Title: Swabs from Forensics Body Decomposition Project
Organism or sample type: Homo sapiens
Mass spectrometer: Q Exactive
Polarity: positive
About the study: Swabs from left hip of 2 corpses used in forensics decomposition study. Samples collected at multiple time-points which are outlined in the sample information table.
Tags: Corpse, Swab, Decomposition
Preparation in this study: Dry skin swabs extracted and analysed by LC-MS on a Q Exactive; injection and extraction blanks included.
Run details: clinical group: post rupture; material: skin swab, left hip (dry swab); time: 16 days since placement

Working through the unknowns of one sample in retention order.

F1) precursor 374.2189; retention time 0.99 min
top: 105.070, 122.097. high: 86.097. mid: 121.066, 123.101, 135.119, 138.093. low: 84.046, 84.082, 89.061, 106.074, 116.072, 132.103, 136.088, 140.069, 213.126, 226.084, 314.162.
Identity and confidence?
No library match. Formula: undetermined. Fragments with one fitting formula: 122.097 C8H12N+, 105.070 C8H9+, 86.097 C5H12N+. Possible markers: 86.097 (leucine or isoleucine immonium).

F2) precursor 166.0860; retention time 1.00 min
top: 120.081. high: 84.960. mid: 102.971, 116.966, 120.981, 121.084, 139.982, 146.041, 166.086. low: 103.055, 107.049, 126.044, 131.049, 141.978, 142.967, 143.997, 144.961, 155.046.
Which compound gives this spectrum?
Likely Phenylalanine, NC(Cc1ccccc1)C(=O)O (C9H11NO2, [M+H]+). Much of the strong signal is not assigned to this ion.

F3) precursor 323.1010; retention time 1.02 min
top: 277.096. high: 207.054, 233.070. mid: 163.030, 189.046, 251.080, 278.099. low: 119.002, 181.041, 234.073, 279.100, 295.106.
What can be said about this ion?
Reads as metal adduct ion.

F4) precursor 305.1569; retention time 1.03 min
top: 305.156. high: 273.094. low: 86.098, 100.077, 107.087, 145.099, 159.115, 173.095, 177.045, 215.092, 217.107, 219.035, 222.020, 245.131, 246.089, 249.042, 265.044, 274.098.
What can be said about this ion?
Ion formula probably C12H26NaO7+. A better scan would help confirm this.

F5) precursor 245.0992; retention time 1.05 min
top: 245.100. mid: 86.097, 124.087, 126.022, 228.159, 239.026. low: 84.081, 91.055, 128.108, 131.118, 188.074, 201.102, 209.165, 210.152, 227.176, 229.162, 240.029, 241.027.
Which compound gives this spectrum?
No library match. Formula: undetermined. Fragments with one fitting formula: 124.087 C6H10N3+, 91.055 C7H7+. Possible markers: 91.055 (benzyl or tropylium).

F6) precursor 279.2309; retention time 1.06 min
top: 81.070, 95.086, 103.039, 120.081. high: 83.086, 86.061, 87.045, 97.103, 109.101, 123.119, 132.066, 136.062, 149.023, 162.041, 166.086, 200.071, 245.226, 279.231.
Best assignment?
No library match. Formula: undetermined. Fragments with one fitting formula: 109.101 C8H13+, 95.086 C7H11+, 87.045 C4H7O2+, 83.086 C6H11+, 81.070 C6H9+.

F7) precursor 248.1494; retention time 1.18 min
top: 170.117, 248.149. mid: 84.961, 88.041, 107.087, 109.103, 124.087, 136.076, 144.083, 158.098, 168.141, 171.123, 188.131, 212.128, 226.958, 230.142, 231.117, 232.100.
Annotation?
Ion formula probably C11H22NO5+. The call may need more than this one scan.

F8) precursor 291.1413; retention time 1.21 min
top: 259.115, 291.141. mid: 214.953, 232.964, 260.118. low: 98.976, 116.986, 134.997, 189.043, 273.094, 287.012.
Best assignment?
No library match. Formula candidates: C17H23O2S+ (score 0.08, explains 29%). Losses from the precursor: CH4O to 259.115.

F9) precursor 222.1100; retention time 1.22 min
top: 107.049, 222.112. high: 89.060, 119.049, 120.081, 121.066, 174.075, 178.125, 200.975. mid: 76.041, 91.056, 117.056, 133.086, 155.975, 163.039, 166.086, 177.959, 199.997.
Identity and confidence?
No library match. Formula: undetermined. Fragments with one fitting formula: 89.060 C4H9O2+. Possible markers: 89.060 (polyethylene glycol unit).

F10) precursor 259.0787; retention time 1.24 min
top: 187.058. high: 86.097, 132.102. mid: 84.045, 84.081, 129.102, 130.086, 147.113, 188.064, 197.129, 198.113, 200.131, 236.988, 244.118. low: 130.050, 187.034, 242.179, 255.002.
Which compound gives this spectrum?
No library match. Formula: undetermined. Fragments with one fitting formula: 84.045 C4H6NO+.

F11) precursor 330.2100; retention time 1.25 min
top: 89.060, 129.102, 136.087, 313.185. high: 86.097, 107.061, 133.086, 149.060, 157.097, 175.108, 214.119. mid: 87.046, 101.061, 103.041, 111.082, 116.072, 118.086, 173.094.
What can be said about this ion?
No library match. Formula: undetermined. Losses from the precursor: NH3 to 313.185. Fragments with one fitting formula: 118.086 C5H12NO2+, 107.061 C6H7N2+, 89.060 C4H9O2+, 86.097 C5H12N+. Possible markers: 89.060 (polyethylene glycol unit), 86.097 (leucine or isoleucine immonium).

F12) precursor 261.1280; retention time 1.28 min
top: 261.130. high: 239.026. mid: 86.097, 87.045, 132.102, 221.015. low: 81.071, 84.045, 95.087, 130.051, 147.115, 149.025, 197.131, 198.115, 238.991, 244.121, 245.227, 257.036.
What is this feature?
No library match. Formula: undetermined. Fragments with one fitting formula: 87.045 C4H7O2+, 86.097 C5H12N+, 84.045 C4H6NO+. Possible markers: 86.097 (leucine or isoleucine immonium).

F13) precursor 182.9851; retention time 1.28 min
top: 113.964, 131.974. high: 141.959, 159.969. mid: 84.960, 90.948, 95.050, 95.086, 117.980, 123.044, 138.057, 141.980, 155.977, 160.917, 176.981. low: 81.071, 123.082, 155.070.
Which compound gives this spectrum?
Reads as inorganic or metal-containing ion.

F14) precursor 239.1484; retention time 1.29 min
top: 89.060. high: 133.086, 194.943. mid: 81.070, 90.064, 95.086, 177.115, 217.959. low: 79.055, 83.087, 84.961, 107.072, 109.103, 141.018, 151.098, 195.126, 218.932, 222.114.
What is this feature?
Likely pentaethylene glycol, OCCOCCOCCOCCOCCO (C10H22O6, [M+H]+). Class: Organooxygen compounds.
Candidates for C10H22O6 [M+H]+, with the chance of each: pentaethylene glycol, OCCOCCOCCOCCOCCO (0.75) | none of these (0.25)
Peaks: 81.070 C6H9+ | 89.060 C4H9O2+ | 95.086 C7H11+

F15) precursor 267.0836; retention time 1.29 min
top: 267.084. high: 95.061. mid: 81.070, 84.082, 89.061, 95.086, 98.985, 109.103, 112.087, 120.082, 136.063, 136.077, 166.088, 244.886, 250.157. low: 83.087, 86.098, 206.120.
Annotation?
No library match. Formula: undetermined. Fragments with one fitting formula: 95.086 C7H11+, 81.070 C6H9+.
